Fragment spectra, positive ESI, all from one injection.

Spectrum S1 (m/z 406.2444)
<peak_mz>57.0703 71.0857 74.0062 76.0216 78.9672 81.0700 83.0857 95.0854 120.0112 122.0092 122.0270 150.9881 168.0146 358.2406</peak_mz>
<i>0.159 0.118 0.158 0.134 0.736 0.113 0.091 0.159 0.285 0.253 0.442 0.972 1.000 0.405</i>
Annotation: [M+H]+ of C20H39NO3S2; a weak lead is 2-(hexadecanoylamino)-3-(methyldisulfanyl)propanoic acid, CCCCCCCCCCCCCCCC(=O)NC(CSSC)C(=O)O or something close to it. Likely class: Carboxylic acids and derivatives. Observed at 487 s.
Candidates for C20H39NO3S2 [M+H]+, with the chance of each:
0.68 2-(hexadecanoylamino)-3-(methyldisulfanyl)propanoic acid, CCCCCCCCCCCCCCCC(=O)NC(CSSC)C(=O)O
0.32 something else
Fragment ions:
m/z 358.2406 C19H36NO3S+
m/z 168.0146 C4H10NO2S2+
m/z 150.9881 C4H7O2S2+
m/z 122.0270 C3H8NO2S+
m/z 122.0092 C3H8NS2+
m/z 120.0112 C3H6NO2S+
m/z 95.0854 C7H11+
m/z 83.0857 C6H11+
m/z 81.0700 C6H9+
m/z 78.9672 CH3S2+
m/z 76.0216 C2H6NS+
m/z 74.0062 C2H4NS+
m/z 71.0857 C5H11+
m/z 57.0703 C4H9+

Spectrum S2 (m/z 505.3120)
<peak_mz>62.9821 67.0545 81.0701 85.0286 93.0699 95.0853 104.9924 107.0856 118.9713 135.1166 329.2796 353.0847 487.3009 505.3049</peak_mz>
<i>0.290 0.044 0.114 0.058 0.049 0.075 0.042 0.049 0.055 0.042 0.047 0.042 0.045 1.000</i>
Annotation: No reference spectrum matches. No confident formula. Neutral losses: H2O to 487.3009, C6H8O6 to 329.2796. Low-mass fragments fit 135.1166 C10H15+, 107.0856 C8H11+, 95.0853 C7H11+, 93.0699 C7H9+, 85.0286 C4H5O2+, 81.0701 C6H9+, 67.0545 C5H7+. Observed at 460 s.

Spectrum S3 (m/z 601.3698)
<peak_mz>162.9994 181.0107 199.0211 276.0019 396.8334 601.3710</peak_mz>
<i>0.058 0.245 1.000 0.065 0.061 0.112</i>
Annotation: Best ion formula, uncertain: C33H54NaO8+. This scan alone may not settle the call. Observed at 522 s.
Fragment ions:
m/z 601.3710 precursor
m/z 199.0211 C6H8NaO6+
m/z 181.0107 C6H6NaO5+
m/z 162.9994 C6H4NaO4+

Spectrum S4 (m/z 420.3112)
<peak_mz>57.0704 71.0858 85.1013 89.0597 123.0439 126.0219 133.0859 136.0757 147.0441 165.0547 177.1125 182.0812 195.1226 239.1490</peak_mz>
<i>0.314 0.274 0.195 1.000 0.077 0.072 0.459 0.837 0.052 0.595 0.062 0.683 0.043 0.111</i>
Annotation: [M+H]+ of C25H41NO4; probably Tyr-C16:0, CCCCCCCCCCCCCCCC(=O)NC(Cc1ccc(O)cc1)C(=O)O or a near isomer. Likely class: Carboxylic acids and derivatives. Observed at 444 s.
Candidates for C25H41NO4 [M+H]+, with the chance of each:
0.24 Tyr-C16:0, CCCCCCCCCCCCCCCC(=O)NC(Cc1ccc(O)cc1)C(=O)O
0.76 something else
Fragment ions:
m/z 182.0812 C9H12NO3+
m/z 165.0547 C9H9O3+
m/z 147.0441 C9H7O2+
m/z 136.0757 C8H10NO+
m/z 123.0439 C7H7O2+
m/z 85.1013 C6H13+
m/z 71.0858 C5H11+
m/z 57.0704 C4H9+

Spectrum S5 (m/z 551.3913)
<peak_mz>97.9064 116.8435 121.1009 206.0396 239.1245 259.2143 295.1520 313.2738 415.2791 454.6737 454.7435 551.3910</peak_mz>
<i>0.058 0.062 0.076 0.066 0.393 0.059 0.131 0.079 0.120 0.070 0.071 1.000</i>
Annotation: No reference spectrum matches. No confident formula. Low-mass fragments fit 121.1009 C9H13+. Observed at 558 s.

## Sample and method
Source given for the study: environmental samples
Acquired on: Q Exactive
Method: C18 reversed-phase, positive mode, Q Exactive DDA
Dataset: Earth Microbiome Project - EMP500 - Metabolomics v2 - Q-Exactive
